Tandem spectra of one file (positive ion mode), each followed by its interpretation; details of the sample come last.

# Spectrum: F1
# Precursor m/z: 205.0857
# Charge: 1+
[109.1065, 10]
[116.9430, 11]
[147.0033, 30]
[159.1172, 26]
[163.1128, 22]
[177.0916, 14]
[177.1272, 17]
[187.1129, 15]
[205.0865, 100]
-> Ion formula probably C12H13O3+. A better scan would help confirm this. Observed at 30.9 min.

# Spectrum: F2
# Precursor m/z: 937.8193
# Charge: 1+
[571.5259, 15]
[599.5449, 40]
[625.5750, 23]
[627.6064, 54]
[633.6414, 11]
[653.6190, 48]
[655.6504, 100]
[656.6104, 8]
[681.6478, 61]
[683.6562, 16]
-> The ion is C59H110NaO6+. A better scan would help confirm this. Observed at 29.4 min.

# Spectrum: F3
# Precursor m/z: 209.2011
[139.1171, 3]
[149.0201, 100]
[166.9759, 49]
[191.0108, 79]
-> Reads as siloxane background ion. A better scan would help confirm this. Observed at 30.6 min.

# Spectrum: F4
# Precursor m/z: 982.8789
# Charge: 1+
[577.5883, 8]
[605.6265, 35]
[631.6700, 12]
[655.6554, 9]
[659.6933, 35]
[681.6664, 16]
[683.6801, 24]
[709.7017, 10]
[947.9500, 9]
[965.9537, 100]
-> Ion formula probably C63H116NO6+. Observed at 29.1 min.

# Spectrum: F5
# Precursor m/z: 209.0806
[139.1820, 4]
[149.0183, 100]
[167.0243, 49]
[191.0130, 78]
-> Ion formula probably C11H13O4+. Much of the strong signal is not assigned to this ion. Observed at 30.4 min.

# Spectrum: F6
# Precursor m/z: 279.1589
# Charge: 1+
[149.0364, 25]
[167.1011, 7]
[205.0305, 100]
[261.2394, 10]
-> The ion is C16H23O4+. A better scan would help confirm this. Much of the strong signal is not assigned to this ion. Observed at 28.8 min.

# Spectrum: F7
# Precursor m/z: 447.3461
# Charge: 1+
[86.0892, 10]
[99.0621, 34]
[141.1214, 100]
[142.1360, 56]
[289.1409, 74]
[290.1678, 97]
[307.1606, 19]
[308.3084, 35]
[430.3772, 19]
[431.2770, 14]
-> Ion formula probably C28H47O4+. A better scan would help confirm this. Much of the strong signal is not assigned to this ion. Observed at 30.0 min.

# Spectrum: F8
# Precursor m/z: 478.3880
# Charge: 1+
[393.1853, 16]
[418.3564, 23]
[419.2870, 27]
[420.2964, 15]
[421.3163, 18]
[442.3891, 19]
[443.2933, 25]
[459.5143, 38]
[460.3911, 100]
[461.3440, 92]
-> Ion formula probably C29H52NO4+. Much of the strong signal is not assigned to this ion. Observed at 30.5 min.

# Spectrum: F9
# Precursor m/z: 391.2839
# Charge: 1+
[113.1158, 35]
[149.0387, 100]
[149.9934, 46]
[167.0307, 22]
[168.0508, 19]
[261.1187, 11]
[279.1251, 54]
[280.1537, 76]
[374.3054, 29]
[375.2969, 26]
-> Likely formula C24H38O4 ([M+H]+, ion C24H39O4+). Much of the strong signal is not assigned to this ion. Observed at 29.9 min.

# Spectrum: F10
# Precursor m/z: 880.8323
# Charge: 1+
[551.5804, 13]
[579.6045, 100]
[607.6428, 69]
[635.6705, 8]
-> Ion formula probably C55H110NO6+. Observed at 29.6 min.

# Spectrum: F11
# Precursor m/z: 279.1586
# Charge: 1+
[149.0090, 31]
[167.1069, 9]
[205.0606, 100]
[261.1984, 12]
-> Ion formula probably C16H23O4+. Much of the strong signal is not assigned to this ion. Observed at 29.8 min.

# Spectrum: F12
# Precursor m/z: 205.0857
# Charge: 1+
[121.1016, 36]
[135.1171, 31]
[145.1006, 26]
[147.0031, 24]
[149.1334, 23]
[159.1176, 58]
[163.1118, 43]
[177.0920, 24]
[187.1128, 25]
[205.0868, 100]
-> Ion formula probably C12H13O3+. A better scan would help confirm this. Observed at 29.5 min.

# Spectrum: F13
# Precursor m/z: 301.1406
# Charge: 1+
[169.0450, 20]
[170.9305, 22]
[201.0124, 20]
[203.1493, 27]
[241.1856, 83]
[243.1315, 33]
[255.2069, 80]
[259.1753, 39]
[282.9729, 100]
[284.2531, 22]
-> The ion is C16H22NaO4+. Another ion of the same compound would help confirm this. Much of the strong signal is not assigned to this ion. Observed at 30.0 min.

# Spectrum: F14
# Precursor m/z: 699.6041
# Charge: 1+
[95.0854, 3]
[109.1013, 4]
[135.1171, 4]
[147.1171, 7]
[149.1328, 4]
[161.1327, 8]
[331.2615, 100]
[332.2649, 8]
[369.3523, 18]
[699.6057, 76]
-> Likely the lipid CE 20:2 (C47H80O2, [M+Na]+). Observed at 29.4 min.
Annotated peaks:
m/z 699.6057 C47H80NaO2+ (precursor)
m/z 369.3523 C27H45+
m/z 331.2615 C20H36NaO2+
m/z 161.1327 C12H17+
m/z 149.1328 C11H17+
m/z 147.1171 C11H15+

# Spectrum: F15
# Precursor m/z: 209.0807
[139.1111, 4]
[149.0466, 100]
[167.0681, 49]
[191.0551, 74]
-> Reads as siloxane background ion. Observed at 29.5 min.

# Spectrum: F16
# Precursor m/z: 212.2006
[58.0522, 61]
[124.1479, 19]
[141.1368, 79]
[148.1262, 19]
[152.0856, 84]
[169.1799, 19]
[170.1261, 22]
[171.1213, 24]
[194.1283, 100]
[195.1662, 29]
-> Ion formula probably C13H26NO+. Much of the strong signal is not assigned to this ion. Observed at 29.9 min.

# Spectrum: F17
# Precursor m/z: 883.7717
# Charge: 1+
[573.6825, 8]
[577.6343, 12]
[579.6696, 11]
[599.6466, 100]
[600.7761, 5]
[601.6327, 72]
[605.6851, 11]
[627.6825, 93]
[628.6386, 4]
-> Likely formula C55H104O6 ([M+Na]+, ion C55H104NaO6+). Class: Glycerolipids. A better scan would help confirm this. Observed at 28.8 min.
Annotated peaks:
m/z 627.6825 C45H87+

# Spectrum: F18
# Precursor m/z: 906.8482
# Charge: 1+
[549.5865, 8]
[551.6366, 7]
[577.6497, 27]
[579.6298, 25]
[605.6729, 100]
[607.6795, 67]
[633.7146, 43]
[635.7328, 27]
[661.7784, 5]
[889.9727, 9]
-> Ion formula probably C57H112NO6+. Observed at 29.7 min.

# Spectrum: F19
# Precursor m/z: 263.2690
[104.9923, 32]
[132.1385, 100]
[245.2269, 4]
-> Ion formula probably C14H35N2O2+. Observed at 30.5 min.
Annotated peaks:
m/z 132.1385 C7H18NO+

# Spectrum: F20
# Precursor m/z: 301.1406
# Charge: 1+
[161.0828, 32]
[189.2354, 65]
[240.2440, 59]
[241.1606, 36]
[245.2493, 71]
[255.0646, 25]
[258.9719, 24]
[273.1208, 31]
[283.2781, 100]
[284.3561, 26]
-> Ion formula probably C16H22NaO4+. A better scan would help confirm this. Much of the strong signal is not assigned to this ion. Observed at 29.4 min.

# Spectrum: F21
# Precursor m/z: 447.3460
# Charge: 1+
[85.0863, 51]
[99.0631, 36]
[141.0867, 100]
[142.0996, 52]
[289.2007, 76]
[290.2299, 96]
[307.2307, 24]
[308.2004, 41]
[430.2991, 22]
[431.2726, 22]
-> Ion formula probably C28H47O4+. Much of the strong signal is not assigned to this ion. Observed at 30.4 min.

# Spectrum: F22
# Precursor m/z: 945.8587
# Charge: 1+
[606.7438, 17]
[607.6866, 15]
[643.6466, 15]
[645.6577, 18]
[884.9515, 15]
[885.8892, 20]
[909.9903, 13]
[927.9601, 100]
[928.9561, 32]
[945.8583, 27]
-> Ion formula probably C59H113N2O6+. Another ion of the same compound would help confirm this. Much of the strong signal is not assigned to this ion. Observed at 28.8 min.

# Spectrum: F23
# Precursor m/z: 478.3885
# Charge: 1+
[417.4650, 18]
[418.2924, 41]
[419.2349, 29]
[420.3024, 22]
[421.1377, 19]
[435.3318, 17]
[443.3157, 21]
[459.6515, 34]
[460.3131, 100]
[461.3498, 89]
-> Ion formula probably C29H52NO4+. A better scan would help confirm this. Much of the strong signal is not assigned to this ion. Observed at 30.8 min.

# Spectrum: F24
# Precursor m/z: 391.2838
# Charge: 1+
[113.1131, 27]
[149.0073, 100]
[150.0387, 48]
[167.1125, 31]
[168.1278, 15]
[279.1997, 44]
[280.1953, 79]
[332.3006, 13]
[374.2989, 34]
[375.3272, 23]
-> Ion formula probably C24H39O4+. Much of the strong signal is not assigned to this ion. Observed at 30.9 min.

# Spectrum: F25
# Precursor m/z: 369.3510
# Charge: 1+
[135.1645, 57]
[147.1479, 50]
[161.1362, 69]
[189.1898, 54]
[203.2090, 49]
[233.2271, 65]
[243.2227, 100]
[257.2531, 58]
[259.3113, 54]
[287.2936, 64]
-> The ion is C27H45+. A better scan would help confirm this. Much of the strong signal is not assigned to this ion. Observed at 30.4 min.

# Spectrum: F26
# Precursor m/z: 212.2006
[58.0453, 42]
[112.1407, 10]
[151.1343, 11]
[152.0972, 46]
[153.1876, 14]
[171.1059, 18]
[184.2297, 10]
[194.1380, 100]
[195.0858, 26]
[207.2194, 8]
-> Ion formula probably C13H26NO+. A better scan would help confirm this. Much of the strong signal is not assigned to this ion. Observed at 30.7 min.

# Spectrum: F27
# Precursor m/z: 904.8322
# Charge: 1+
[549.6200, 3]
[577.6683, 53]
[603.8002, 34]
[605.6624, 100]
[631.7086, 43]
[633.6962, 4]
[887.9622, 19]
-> The ion is C57H110NO6+. Observed at 28.7 min.

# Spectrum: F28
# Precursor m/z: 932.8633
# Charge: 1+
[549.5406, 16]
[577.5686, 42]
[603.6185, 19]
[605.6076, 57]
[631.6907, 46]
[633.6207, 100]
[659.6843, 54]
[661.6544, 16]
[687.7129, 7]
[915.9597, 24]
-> Likely formula C59H110O6 ([M+NH4]+, ion C59H114NO6+). Observed at 29.4 min.

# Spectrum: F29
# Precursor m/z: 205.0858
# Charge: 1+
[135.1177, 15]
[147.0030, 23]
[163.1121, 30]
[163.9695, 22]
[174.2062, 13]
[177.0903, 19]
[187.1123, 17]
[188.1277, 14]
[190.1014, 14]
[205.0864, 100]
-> Ion formula probably C12H13O3+. A better scan would help confirm this. Observed at 30.3 min.

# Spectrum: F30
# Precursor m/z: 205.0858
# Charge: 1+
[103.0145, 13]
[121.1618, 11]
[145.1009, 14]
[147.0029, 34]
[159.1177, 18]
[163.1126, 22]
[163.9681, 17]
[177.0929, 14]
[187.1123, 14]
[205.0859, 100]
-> Ion formula probably C12H13O3+. A better scan would help confirm this. Observed at 29.9 min.

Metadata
Species: Homo sapiens
Acquired on: LTQ Orbitrap Velos
Treatment: Ebola virus infection
Extract: chloroform/methanol lipid phase (MPLEx)
Time: 0 h
Method: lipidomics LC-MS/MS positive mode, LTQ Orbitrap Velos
Material: hepatocarcinoma cell line cells
Title: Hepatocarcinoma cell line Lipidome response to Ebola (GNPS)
Keywords: omics, lipidomics, Ebola
